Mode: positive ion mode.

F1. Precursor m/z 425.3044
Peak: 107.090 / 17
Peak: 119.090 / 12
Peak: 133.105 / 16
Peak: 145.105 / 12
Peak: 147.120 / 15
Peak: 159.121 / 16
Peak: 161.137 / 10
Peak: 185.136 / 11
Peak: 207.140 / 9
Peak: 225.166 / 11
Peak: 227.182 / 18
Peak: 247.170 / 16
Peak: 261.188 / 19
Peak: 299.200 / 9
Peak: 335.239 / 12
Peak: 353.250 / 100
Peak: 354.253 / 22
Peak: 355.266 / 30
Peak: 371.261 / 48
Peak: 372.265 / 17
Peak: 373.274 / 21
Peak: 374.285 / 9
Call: No confident match or formula. Eluted at 4.9 min.

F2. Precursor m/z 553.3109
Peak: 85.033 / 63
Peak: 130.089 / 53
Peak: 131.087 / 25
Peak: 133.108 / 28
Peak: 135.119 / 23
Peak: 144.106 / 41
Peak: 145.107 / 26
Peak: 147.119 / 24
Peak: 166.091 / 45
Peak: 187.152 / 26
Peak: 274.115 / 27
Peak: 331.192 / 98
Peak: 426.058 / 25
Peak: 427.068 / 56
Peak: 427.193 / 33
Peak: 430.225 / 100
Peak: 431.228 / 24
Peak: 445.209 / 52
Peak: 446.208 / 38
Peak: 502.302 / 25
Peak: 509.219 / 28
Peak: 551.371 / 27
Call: Unknown. Eluted at 5.2 min.

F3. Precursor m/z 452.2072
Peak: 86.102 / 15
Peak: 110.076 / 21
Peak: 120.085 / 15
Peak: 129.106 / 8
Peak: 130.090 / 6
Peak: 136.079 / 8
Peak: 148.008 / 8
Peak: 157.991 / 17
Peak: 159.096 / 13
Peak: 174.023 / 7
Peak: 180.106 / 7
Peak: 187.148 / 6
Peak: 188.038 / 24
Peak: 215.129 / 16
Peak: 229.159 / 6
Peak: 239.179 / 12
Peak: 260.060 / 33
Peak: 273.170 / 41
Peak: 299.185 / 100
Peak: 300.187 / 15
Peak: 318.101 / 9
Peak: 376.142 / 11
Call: Ranked ion formulas (unconfirmed): C18H34N3O8S+ 0.44; C22H34N3O3S2+ 0.12. Eluted at 3.6 min.

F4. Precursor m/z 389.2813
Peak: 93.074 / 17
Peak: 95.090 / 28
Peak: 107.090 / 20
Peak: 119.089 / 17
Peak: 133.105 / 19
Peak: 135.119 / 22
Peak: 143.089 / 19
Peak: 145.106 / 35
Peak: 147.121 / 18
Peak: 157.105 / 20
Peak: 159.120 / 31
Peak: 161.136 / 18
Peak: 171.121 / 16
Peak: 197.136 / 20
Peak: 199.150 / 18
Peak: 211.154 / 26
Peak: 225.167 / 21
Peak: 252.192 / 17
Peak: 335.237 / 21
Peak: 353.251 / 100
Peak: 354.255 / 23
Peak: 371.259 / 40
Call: No confident match or formula. Eluted at 4.4 min.

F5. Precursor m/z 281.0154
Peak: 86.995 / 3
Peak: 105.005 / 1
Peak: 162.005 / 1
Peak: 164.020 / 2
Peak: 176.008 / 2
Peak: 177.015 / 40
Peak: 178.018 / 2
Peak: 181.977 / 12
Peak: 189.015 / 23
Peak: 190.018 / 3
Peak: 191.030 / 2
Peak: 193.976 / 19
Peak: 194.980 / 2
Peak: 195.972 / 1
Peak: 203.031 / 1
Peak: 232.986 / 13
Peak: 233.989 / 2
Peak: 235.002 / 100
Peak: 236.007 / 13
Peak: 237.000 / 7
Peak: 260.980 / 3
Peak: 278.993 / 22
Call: No annotation. Eluted at 4.1 min.

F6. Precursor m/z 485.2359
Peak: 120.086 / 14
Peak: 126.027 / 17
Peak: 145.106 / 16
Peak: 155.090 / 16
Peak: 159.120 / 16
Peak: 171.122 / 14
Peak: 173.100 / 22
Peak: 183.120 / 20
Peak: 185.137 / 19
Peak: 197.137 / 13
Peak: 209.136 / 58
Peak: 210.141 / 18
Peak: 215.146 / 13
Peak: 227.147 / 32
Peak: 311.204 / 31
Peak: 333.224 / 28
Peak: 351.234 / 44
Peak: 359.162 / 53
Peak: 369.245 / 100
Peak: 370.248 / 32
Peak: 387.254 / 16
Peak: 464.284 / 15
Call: Best ion formula, uncertain: C24H38O8P+. Much of the strong signal is not assigned to this ion. Eluted at 4.5 min.

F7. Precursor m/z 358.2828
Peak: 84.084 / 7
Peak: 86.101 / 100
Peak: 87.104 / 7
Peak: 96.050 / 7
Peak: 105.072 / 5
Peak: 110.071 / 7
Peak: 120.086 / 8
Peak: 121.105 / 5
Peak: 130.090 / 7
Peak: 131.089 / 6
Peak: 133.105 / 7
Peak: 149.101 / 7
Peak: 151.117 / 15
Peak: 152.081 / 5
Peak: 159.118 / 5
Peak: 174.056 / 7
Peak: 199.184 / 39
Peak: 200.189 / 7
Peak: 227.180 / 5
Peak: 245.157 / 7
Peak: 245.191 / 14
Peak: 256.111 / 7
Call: No annotation. Eluted at 3.8 min.

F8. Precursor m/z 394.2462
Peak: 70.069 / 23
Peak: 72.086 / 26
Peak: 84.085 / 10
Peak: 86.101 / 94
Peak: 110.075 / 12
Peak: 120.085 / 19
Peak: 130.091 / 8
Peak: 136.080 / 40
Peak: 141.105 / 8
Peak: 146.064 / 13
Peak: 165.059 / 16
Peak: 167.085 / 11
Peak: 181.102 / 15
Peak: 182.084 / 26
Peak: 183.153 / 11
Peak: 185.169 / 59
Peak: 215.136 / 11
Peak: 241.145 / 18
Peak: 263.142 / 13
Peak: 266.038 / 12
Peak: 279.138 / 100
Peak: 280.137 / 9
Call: No confident match or formula. Eluted at 3.1 min.

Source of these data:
Organism or sample type: Mus musculus
Acquired on: impact
Preparation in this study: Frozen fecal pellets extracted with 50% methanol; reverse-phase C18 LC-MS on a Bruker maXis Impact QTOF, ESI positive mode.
Extract: 50% methanol
Infection phase: post
Treatment: Trypanosoma cruzi infection (CL+Luc)
Material: feces
Latitude and longitude as deposited: 32.84 N, 117.26 W
Time: day 49 post-infection
Health: Chagas disease (infected)
Method: LC-MS C18 positive ESI, maXis Impact
